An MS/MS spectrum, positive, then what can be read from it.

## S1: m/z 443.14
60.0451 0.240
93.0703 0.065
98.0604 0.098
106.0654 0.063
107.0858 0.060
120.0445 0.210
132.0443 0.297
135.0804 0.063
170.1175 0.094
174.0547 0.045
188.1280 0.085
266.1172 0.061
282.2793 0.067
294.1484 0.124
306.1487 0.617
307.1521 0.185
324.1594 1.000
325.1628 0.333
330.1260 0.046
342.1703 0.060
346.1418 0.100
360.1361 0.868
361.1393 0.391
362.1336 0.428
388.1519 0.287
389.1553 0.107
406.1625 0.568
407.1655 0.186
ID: Fragments with one fitting formula: 107.0858 C8H11+, 106.0654 C7H8N+, 98.0604 C5H8NO+, 93.0703 C7H9+, 60.0451 C2H6NO+. No formula scored well. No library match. Retention 334 s.

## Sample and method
Source: Euphorbiaceae
Instrument: Q-Exactive Plus
Preparation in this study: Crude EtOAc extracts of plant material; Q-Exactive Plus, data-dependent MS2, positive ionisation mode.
Sample metadata: material: plant crude extract; setting: New Caledonia; extract: ethyl acetate; method: Q-Exactive Plus, ddMS2, positive mode
Dataset: New Caledonian Euphorbiaceae part1
